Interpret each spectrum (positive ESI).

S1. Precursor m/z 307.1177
#1 100.112=429
#2 105.070=261 = C8H9+
#3 109.065=253 = C7H9O+
#4 119.086=302 = C9H11+
#5 131.085=349 = C10H11+
#6 133.101=292 = C10H13+
#7 143.085=294 = C11H11+
#8 145.101=456 = C11H13+
#9 149.023=999 = C8H5O3+
#10 157.101=326 = C12H13+
#11 159.081=440 = C11H11O+
#12 159.117=367 = C12H15+
#13 161.096=350 = C11H13O+
#14 171.117=372 = C13H15+
#15 173.096=579 = C12H13O+
#16 175.112=311 = C12H15O+
#17 187.075=298 = C12H11O2+
#18 187.112=642 = C13H15O+
#19 189.091=286 = C12H13O2+
#20 201.091=507 = C13H13O2+
#21 201.126=354
#22 203.107=274 = C13H15O2+
#23 215.107=717 = C14H15O2+ (loss of C2H4O4)
#24 215.142=367
#25 219.101=330
#26 220.133=342
#27 229.086=269 = C14H13O3+ (loss of C2H6O3)
#28 233.117=265 = C14H17O3+ (loss of C2H2O3)
#29 243.102=452 = C15H15O3+ (loss of CH2O2 + H2O)
#30 243.138=427
#31 261.113=453 = C15H17O4+ (loss of CH2O2)
#32 262.143=940
#33 265.154=335
#34 289.109=289 = C16H17O5+ (loss of H2O)
#35 289.153=543
#36 307.119=598 = precursor
-> Likely formula C16H18O6 ([M+H]+, ion C16H19O6+). tR 4.3 min.

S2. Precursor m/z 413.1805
#1 57.071=123 = C4H9+
#2 69.034=75 = C4H5O+
#3 74.097=999
#4 75.100=162
#5 80.055=75
#6 81.070=92 = C6H9+
#7 83.049=124 = C5H7O+
#8 89.060=100 = C4H9O2+
#9 93.070=97 = C7H9+
#10 107.086=76 = C8H11+
#11 109.065=103 = C7H9O+
#12 119.086=97 = C9H11+
#13 125.059=97
#14 135.080=93 = C9H11O+
#15 147.081=119 = C10H11O+
#16 159.080=103 = C11H11O+
#17 161.096=103 = C11H13O+
#18 163.075=98 = C10H11O2+
#19 173.096=114 = C12H13O+
#20 175.076=98 = C11H11O2+
#21 175.112=115 = C12H15O+
#22 177.091=127 = C11H13O2+
#23 187.112=82 = C13H15O+
#24 193.085=75
#25 199.111=86 = C14H15O+
#26 203.107=90 = C13H15O2+
#27 205.085=73
#28 213.091=75
#29 215.107=107 = C14H15O2+
#30 227.106=130 = C15H15O2+
#31 229.084=79
#32 239.107=83
#33 241.120=75
#34 245.117=82 = C15H17O3+
#35 253.122=85
#36 289.108=73
-> Tentative composition C20H29O9+. This ion alone may not settle the call. tR 4.6 min.

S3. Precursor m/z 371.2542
#1 67.055=16
#2 69.071=13
#3 74.097=93 = C4H12N+
#4 75.100=17
#5 81.070=13
#6 83.061=424 = C4H7N2+
#7 95.086=17
#8 105.070=16
#9 107.086=16
#10 109.065=19
#11 114.092=63 = C6H12NO+
#12 119.086=16
#13 129.066=999 = C5H9N2O2+
#14 131.086=13
#15 133.101=14
#16 135.081=16
#17 143.085=12
#18 145.101=13
#19 149.096=12
#20 157.101=13
#21 159.081=17
#22 171.117=13
#23 173.097=19
#24 183.117=14
#25 187.112=13
#26 195.117=13
#27 197.133=14
#28 211.113=13
#29 217.993=13
#30 218.019=34
#31 219.102=12
#32 223.113=16
#33 237.127=15
#34 297.148=13
#35 325.182=14
#36 371.254=125 = precursor
-> Tentative composition C19H35N2O5+. tR 4.9 min.

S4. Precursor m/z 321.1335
#1 83.050=320 = C5H7O+
#2 105.071=303 = C8H9+
#3 107.086=349 = C8H11+
#4 114.092=999
#5 119.086=304 = C9H11+
#6 123.080=263 = C8H11O+
#7 133.101=299 = C10H13+
#8 143.085=355 = C11H11+
#9 145.102=422 = C11H13+
#10 147.080=258 = C10H11O+
#11 147.117=275 = C11H15+
#12 157.101=420 = C12H13+
#13 159.081=673 = C11H11O+
#14 159.117=408 = C12H15+
#15 161.096=321 = C11H13O+
#16 171.117=411 = C13H15+
#17 173.096=520 = C12H13O+
#18 175.112=682 = C12H15O+
#19 177.091=259 = C11H13O2+
#20 185.133=301 = C14H17+
#21 187.076=258 = C12H11O2+
#22 187.112=498 = C13H15O+
#23 191.107=275 = C12H15O2+
#24 201.092=338 = C13H13O2+
#25 201.127=436
#26 203.107=294 = C13H15O2+
#27 215.107=517 = C14H15O2+
#28 215.143=308
#29 219.101=439 = C13H15O3+
#30 229.122=659 = C15H17O2+ (loss of C2H4O4)
#31 257.117=537 = C16H17O3+ (loss of CH2O2 + H2O)
#32 257.153=321
#33 275.128=515 = C16H19O4+ (loss of CH2O2)
#34 275.164=285
#35 303.159=416
#36 321.134=602 = precursor
-> Likely formula C17H20O6 ([M+H]+, ion C17H21O6+). tR 4.9 min.
Chance of each structure for C17H20O6 [M+H]+: 0.07 CC1(C)CC2(O)C(=O)OC3OC45CCCC46C(CC1C326)OC5=O; 0.05 CC(C)(C)C12CC3OC(=O)C4(CCCC34C13COC(=O)C3=O)O2; 0.03 Oidiolactone I, COC(=O)C=C1C2(C)CCCC3(C)C(=O)OC(C32)C2OC12C=O; 0.85 other

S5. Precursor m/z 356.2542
#1 57.071=73 = C4H9+
#2 69.071=39
#3 72.082=35
#4 74.097=617 = C4H12N+
#5 96.081=38
#6 107.086=21
#7 113.107=34
#8 114.092=999 = C6H12NO+
#9 146.104=21
#10 159.113=42 = C7H15N2O2+
#11 162.164=20
#12 171.118=17
#13 189.126=18
#14 209.164=19
#15 215.106=21
#16 224.116=18
#17 227.175=58
#18 228.160=27
#19 229.123=30
#20 244.202=31
#21 247.133=24
#22 255.171=93 = C13H23N2O3+
#23 261.114=23
#24 272.197=70
#25 275.129=35
#26 288.898=18
#27 293.138=29
#28 303.123=23
#29 303.329=26
#30 321.169=24
#31 339.142=29
-> Likely formula C18H33N3O4 ([M+H]+, ion C18H34N3O4+). tR 5.0 min.

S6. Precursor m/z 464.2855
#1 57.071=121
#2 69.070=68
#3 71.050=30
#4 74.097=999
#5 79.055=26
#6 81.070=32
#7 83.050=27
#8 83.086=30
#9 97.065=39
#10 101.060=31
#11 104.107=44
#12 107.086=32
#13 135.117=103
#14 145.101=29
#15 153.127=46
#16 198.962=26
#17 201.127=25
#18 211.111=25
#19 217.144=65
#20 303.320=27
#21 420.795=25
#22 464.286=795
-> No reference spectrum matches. Ranked ion formulas (unconfirmed): C22H42NO9+ 0.67. Under C22H42NO9+: fragment formulas: 217.144 C11H21O4+, 153.127 C10H17O+, 135.117 C10H15+, 69.070 C5H9+, 57.071 C4H9+. tR 5.1 min.

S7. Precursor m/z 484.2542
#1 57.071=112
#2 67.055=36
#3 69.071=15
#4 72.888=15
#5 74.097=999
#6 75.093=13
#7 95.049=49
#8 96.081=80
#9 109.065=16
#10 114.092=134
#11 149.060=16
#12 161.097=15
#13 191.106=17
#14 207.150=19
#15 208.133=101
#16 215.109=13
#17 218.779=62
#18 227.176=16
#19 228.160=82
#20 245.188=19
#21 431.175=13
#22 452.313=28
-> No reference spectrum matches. No formula scored well. Small ions: 114.092 C6H12NO+, 96.081 C6H10N+, 74.097 C4H12N+. tR 5.1 min.

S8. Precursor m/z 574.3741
#1 57.071=54 = C4H9+
#2 74.097=347 = C4H12N+
#3 79.055=38 = C6H7+
#4 93.070=27 = C7H9+
#5 94.065=23 = C6H8N+
#6 114.092=39 = C6H12NO+
#7 122.097=417 = C8H12N+
#8 123.104=88
#9 132.831=23
#10 140.107=29 = C8H14NO+
#11 143.086=23 = C11H11+
#12 391.160=24
#13 574.374=999 = precursor
-> Tentative composition C33H52NO7+. This ion alone may not settle the call. tR 5.1 min.

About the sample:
Source given for the study: environmental samples
Instrument: Q Exactive
Sample: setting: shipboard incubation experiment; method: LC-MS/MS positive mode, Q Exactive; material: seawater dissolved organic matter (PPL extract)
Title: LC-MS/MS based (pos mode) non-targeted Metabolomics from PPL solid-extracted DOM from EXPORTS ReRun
Tags: dom, EXPORTS, Marine Metabolomics
Repository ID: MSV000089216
